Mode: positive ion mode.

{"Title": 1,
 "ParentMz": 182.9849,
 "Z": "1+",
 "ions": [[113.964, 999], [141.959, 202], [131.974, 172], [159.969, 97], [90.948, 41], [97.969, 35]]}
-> Reads as inorganic or metal-containing ion. Estimated probability 0.80. It comes off at 86 s.

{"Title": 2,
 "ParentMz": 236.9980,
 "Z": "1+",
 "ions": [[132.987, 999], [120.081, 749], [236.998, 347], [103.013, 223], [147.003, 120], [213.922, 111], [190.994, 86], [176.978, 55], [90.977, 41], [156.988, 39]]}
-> Reads as inorganic or metal-containing ion. Estimated probability 0.80. It comes off at 64 s.

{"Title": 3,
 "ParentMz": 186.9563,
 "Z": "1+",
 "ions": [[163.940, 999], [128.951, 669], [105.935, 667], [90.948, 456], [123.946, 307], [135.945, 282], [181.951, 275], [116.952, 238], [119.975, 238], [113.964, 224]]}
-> Reads as inorganic or metal-containing ion. Estimated probability 0.80. It comes off at 85 s.

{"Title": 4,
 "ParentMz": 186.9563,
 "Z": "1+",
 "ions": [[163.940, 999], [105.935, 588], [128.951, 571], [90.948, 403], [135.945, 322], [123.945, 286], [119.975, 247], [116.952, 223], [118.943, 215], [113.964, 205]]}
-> Reads as inorganic or metal-containing ion. Estimated probability 0.80. It comes off at 91 s.

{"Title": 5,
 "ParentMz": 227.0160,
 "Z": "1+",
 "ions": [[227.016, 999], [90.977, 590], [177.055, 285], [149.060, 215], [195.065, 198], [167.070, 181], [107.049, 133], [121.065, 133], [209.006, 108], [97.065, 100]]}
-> Ion formula probably C7H8NaO7+. Much of the strong signal is not assigned to this ion. It comes off at 73 s.

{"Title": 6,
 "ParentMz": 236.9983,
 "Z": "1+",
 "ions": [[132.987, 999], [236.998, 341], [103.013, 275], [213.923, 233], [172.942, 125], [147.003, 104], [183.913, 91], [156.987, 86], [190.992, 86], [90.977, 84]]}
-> Reads as inorganic or metal-containing ion. Estimated probability 0.80. It comes off at 75 s.

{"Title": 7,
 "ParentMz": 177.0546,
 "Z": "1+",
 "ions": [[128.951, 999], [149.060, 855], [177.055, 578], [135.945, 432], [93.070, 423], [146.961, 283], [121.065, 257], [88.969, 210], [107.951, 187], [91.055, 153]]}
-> Ion formula probably C10H9O3+. Much of the strong signal is not assigned to this ion. It comes off at 84 s.

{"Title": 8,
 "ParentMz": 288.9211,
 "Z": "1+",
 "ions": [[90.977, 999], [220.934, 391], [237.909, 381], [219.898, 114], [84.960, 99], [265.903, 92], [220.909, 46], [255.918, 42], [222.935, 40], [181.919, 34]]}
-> Reads as inorganic or metal-containing ion. Estimated probability 0.80. It comes off at 90 s.

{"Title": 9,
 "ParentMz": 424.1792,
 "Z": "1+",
 "ions": [[167.070, 999, "C9H11O3+"], [227.091, 617, "C11H15O5+ loss of C6H15NO6"], [177.055, 541, "C10H9O3+"], [209.081, 474, "C11H13O4+"], [149.060, 94, "C9H9O2+"], [159.044, 43, "C10H7O2+"], [85.029, 39], [121.065, 34], [155.070, 34], [137.060, 31]]}
-> [M+NH4]+ of C17H26O11; a weak lead is COc1cc(C(O)C(CO)OC2OC(CO)C(O)C(O)C2O)cc(OC)c1O or something close to it. Estimated probability 0.51. It comes off at 58 s.
Chance of each structure for C17H26O11 [M+NH4]+: COc1cc(C(O)C(O)CO)cc(OC)c1OC1OC(CO)C(O)C(O)C1O (15%); COc1cc(C(O)C(CO)OC2OC(CO)C(O)C(O)C2O)cc(OC)c1O (13%); COc1cc(C(OC2OC(CO)C(O)C(O)C2O)C(O)CO)cc(OC)c1O (12%); COc1cc(C(O)C(O)COC2OC(CO)C(O)C(O)C2O)cc(OC)c1O (3%); something else (57%)

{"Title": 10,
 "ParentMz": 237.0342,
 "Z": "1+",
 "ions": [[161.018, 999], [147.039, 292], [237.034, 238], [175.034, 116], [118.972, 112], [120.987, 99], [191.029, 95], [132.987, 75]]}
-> Reads as inorganic or metal-containing ion. A better scan would help confirm this. Estimated probability 0.78. It comes off at 78 s.

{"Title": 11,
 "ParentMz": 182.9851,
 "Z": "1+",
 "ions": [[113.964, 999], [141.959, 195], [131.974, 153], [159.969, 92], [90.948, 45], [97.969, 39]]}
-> Reads as inorganic or metal-containing ion. Estimated probability 0.80. It comes off at 74 s.

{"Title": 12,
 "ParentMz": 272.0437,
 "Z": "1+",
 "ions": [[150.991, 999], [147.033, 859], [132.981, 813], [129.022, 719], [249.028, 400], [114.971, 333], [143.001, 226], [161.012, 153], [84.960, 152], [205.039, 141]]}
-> Probably not a sample metabolite as such: calcium adduct ion, CaC9H14NO6+. Estimated probability 0.72. It comes off at 84 s.

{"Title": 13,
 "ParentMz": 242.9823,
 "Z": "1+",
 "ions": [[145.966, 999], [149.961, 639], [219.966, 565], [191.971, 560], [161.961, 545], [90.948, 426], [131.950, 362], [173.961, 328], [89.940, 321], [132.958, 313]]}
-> Reads as inorganic or metal-containing ion. Estimated probability 0.80. It comes off at 65 s.

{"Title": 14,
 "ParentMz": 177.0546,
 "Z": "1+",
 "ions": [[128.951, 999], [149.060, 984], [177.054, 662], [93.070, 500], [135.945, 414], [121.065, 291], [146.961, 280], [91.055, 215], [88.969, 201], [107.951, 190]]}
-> Ion formula probably C10H9O3+. It comes off at 66 s.

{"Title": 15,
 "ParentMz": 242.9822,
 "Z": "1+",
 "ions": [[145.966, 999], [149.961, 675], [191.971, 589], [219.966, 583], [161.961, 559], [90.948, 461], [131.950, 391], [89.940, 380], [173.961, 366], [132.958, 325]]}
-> Reads as inorganic or metal-containing ion. Estimated probability 0.80. It comes off at 70 s.

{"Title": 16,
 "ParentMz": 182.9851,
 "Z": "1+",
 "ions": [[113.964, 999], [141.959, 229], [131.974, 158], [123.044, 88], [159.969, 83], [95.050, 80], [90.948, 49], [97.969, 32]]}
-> Reads as inorganic or metal-containing ion. Estimated probability 0.80. It comes off at 63 s.

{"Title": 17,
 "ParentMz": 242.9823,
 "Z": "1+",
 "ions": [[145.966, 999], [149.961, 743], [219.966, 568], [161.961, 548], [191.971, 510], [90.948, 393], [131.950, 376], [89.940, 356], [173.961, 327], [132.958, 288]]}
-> Reads as inorganic or metal-containing ion. Estimated probability 0.80. It comes off at 75 s.

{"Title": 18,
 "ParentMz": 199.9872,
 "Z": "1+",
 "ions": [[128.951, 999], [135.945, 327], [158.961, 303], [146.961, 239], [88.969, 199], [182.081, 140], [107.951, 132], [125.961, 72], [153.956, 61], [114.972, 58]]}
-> Reads as inorganic or metal-containing ion. Estimated probability 0.80. It comes off at 91 s.

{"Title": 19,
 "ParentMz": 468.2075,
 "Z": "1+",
 "ions": [[225.076, 999, "C11H13O5+"], [207.065, 741, "C11H11O4+"], [175.039, 444, "C10H7O3+"], [193.049, 430, "C10H9O4+"], [147.044, 301, "C9H7O2+"], [189.055, 289, "C11H9O3+"], [119.050, 67, "C8H7O+"], [225.097, 54, "C8H17O7+"], [91.055, 47, "C7H7+"], [179.071, 45, "C10H11O3+"]]}
-> Likely formula C19H30O12 ([M+NH4]+, ion C19H34NO12+). Class: Prenol lipids. Estimated probability 0.87. It comes off at 84 s.

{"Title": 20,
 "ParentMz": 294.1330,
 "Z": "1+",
 "ions": [[294.133, 999, "precursor"], [194.081, 288, "C10H12NO3+ loss of C5H8O2"], [101.060, 131, "C5H9O2+ loss of C10H11NO3"], [97.065, 90, "C6H9O+ loss of C9H11NO4"], [176.071, 84, "C10H10NO2+ loss of C5H10O3"], [208.096, 41, "C11H14NO3+ loss of C4H6O2"], [87.044, 29, "C4H7O2+"], [158.060, 26, "C10H8NO+ loss of C5H12O4"], [190.086, 22, "C11H12NO2+ loss of C4H8O3"], [248.165, 19]]}
-> Likely formula C15H19NO5 ([M+H]+, ion C15H20NO5+). Estimated probability 0.76. It comes off at 64 s.

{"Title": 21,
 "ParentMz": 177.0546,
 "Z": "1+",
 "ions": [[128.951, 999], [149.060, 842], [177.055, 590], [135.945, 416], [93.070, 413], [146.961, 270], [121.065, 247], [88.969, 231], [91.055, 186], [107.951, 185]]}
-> Ion formula probably C10H9O3+. Much of the strong signal is not assigned to this ion. It comes off at 72 s.

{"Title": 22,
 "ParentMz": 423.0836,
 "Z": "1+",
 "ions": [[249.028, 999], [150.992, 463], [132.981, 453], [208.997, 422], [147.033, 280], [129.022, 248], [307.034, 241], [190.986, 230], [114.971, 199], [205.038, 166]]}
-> Probably not a sample metabolite as such: calcium adduct ion, CaC14H23O12+. Estimated probability 0.91. It comes off at 85 s.

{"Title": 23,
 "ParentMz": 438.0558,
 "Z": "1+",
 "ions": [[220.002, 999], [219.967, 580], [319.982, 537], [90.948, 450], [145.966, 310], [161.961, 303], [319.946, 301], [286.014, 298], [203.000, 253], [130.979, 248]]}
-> No annotation. It comes off at 83 s.

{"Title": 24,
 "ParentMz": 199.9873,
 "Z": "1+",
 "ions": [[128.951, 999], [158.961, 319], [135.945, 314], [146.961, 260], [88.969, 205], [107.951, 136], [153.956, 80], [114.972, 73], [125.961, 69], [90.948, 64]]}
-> Reads as inorganic or metal-containing ion. Estimated probability 0.80. It comes off at 86 s.

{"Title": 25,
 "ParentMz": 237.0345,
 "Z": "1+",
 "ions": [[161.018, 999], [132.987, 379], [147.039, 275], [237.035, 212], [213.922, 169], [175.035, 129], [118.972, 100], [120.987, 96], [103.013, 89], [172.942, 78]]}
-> Reads as inorganic or metal-containing ion. Estimated probability 0.80. It comes off at 89 s.

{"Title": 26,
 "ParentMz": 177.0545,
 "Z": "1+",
 "ions": [[149.060, 999, "C9H9O2+ loss of CO"], [128.951, 806], [177.055, 670, "precursor"], [93.070, 495, "C7H9+ loss of C3O3"], [135.945, 353], [121.065, 340, "C8H9O+ loss of C2O2"], [146.961, 237], [91.055, 189, "C7H7+ loss of C3H2O3"], [88.969, 163], [107.951, 148]]}
-> Ion formula probably C10H9O3+. Estimated probability 0.72. It comes off at 61 s.

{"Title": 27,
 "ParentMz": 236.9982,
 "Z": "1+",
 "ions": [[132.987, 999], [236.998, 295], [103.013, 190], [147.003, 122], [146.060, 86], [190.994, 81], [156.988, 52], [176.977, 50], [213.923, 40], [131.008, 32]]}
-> Reads as inorganic or metal-containing ion. A better scan would help confirm this. Estimated probability 0.78. It comes off at 58 s.

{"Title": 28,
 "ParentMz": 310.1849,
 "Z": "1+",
 "ions": [[131.070, 999, "C6H11O3+ loss of C6H14N5Na"], [113.060, 362, "C6H9O2+ loss of C6H16N5NaO"], [278.102, 129], [182.959, 79], [85.066, 59, "C5H9O+"], [85.029, 45, "C4H5O2+"], [200.969, 41], [292.118, 37], [299.918, 32]]}
-> [M+Na]+ of C12H25N5O3; a weak lead is isoleucylarginine, CCC(C)C(N)C(=O)NC(CCCN=C(N)N)C(=O)O or something close to it. Class: Carboxylic acids and derivatives. Another ion of the same compound would help confirm this. Estimated probability 0.70. It comes off at 65 s.

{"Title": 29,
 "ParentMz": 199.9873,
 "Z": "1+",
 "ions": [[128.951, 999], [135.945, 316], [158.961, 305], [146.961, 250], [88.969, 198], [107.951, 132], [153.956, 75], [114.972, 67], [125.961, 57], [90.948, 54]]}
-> Reads as inorganic or metal-containing ion. Estimated probability 0.80. It comes off at 67 s.

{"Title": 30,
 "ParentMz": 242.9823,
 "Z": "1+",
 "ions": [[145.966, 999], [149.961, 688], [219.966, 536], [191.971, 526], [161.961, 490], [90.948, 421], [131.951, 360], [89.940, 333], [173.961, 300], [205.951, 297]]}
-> Reads as inorganic or metal-containing ion. Estimated probability 0.80. It comes off at 88 s.

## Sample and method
Sample origin: Stachytarpheta cayennensis
Instrument: Q Exactive
Sample metadata: method: C18 reverse phase, positive mode, Q Exactive; material: plant; extract: methanol-water (4:1); latitude and longitude as deposited: 21.63 N, 158.04 W
Dataset: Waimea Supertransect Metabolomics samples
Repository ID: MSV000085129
